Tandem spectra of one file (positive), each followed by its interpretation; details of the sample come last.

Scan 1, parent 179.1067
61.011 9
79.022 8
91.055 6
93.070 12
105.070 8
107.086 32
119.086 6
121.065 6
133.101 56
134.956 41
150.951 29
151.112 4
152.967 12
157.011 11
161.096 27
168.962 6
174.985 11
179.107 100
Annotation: By mass alone: 151.112 C10H15O+, 133.101 C10H13+, 121.065 C8H9O+, 119.086 C9H11+, 107.086 C8H11+, 105.070 C8H9+, 93.070 C7H9+, 91.055 C7H7+. tR 124 s.

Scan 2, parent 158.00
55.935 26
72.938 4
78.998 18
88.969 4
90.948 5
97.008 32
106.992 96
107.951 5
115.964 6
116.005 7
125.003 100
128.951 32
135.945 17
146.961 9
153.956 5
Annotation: Reads as inorganic or metal-containing ion. tR 126 s.

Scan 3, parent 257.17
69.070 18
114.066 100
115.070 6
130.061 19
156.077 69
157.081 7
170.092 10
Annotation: Tentative composition C12H22N3O3+. What was isolated is the M+1 isotope of that ion. tR 129 s.

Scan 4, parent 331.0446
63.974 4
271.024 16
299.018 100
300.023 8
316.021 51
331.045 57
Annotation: No annotation. tR 129 s.

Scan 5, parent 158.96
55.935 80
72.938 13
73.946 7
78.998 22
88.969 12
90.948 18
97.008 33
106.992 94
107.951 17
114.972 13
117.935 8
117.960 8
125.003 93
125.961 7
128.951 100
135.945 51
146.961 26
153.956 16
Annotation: Reads as inorganic or metal-containing ion. tR 130 s.

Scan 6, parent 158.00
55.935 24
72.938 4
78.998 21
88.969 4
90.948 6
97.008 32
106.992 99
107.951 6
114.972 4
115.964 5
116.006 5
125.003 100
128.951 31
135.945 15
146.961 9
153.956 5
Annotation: Reads as inorganic or metal-containing ion. tR 130 s.

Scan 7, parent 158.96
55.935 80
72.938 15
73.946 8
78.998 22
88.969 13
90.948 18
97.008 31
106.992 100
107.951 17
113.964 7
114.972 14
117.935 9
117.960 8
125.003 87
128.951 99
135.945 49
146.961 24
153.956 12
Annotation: Reads as inorganic or metal-containing ion. tR 134 s.

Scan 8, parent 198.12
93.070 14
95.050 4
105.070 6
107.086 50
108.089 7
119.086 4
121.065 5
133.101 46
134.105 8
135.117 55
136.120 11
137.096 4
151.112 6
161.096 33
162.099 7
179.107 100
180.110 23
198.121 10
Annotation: Likely Loliolide, CC1(C)CC(O)CC2(C)OC(=O)C=C12 (C11H16O3, [M+H]+). What was isolated is the M+1 isotope of that ion. tR 134 s.

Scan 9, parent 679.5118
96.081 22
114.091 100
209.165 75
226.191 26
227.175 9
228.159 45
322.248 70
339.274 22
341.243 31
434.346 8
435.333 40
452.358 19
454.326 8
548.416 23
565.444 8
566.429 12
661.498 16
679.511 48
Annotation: By mass alone: 114.091 C6H12NO+, 96.081 C6H10N+. tR 137 s.

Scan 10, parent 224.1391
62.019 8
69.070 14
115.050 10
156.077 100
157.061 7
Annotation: By mass alone: 156.077 C6H10N3O2+, 115.050 C4H7N2O2+, 69.070 C5H9+. tR 137 s.

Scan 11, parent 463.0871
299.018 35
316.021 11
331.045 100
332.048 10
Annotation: Unassigned. tR 138 s.

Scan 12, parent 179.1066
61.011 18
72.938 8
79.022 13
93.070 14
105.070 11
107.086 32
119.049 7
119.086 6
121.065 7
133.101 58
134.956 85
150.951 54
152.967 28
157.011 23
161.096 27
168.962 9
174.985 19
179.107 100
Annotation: By mass alone: 133.101 C10H13+, 121.065 C8H9O+, 119.086 C9H11+, 107.086 C8H11+, 105.070 C8H9+, 93.070 C7H9+. tR 138 s.

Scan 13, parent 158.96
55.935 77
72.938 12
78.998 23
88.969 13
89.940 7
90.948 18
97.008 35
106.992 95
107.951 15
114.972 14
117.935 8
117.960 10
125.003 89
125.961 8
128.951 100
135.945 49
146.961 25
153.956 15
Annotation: Reads as inorganic or metal-containing ion. tR 140 s.

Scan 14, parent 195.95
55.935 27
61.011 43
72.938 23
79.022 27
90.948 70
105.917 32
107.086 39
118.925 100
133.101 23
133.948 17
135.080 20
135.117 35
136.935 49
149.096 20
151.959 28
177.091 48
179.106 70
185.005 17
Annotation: Likely iron adduct ion: FeC4H4N4S+. tR 141 s.

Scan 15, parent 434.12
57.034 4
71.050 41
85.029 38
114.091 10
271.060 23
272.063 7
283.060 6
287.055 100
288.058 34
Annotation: By mass alone: 114.091 C6H12NO+, 85.029 C4H5O2+, 71.050 C4H7O+. tR 146 s.

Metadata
Source: Euphorbiaceae
Mass spectrometer: Q-Exactive Plus
Preparation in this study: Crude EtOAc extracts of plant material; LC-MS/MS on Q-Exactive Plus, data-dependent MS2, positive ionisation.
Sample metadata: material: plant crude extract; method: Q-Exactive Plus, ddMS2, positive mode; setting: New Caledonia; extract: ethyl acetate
Project: New Caledonian Euphorbiaceae part2
